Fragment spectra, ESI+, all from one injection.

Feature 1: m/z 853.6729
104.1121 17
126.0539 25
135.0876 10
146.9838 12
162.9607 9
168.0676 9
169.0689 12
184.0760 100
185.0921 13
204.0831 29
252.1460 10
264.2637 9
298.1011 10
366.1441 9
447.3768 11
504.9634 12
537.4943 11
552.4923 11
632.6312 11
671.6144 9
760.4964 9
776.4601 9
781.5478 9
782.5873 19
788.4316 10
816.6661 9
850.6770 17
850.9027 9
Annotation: Tentative composition C47H95N2NaO7P+. Another ion of the same compound would help confirm this. RT = 529 s.
Peaks: m/z 185.0921 C8H13N2O3+; m/z 184.0760 C12H10NO+; m/z 146.9838 C4H4O4P+

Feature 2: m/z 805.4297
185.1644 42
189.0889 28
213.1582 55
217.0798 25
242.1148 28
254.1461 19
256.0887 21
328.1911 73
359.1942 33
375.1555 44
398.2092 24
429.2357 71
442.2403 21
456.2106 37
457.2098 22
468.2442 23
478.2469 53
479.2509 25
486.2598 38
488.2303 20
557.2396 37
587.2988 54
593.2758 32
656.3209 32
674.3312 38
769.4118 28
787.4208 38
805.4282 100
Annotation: Precursor loses H2O to 787.4208, 2 H2O to 769.4118. RT = 199 s

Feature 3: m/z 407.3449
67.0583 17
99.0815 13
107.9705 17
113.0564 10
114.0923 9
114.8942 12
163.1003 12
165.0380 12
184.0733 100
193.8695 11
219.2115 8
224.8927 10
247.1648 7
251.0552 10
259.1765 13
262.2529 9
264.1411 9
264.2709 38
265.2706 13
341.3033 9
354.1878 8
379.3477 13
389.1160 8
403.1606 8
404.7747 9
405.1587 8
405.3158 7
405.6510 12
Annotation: Precursor loses CO to 379.3477. Small ions: 114.0923 C6H12NO+, 99.0815 C6H11O+. RT = 486 s

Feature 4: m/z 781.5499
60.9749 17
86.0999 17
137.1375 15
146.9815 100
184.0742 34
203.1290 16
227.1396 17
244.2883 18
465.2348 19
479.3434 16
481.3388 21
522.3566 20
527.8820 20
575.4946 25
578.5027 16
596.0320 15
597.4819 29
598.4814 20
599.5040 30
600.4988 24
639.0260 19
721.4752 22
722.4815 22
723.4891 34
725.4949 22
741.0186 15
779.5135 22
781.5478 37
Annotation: Tentative composition C43H78N2O8P+. RT = 760 s.
Peaks: m/z 781.5478 precursor; m/z 722.4815 C40H69NO8P+ loss of C3H9N; m/z 721.4752 C41H70O8P+ loss of C2H8N2; m/z 600.4988 C38H66NO4+; m/z 522.3566 C26H53NO7P+; m/z 481.3388 C23H50N2O6P+; m/z 479.3434 C27H48N2O3P+; m/z 465.2348 C20H38N2O8P+; m/z 203.1290 C10H19O4+

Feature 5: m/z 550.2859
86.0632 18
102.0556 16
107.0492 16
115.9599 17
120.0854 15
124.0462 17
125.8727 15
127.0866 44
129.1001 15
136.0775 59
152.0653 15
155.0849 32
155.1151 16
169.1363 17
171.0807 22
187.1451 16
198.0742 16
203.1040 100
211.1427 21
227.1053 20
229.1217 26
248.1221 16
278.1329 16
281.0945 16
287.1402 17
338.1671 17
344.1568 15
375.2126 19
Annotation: Small ions: 102.0556 C4H8NO2+. RT = 184 s

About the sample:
Source given for the study: Homo sapiens
MS platform: maXis
Preparation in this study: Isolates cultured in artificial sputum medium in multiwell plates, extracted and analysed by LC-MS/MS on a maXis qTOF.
Run details: medium: artificial sputum medium; material: culture
Study: CF Strains ASM Media
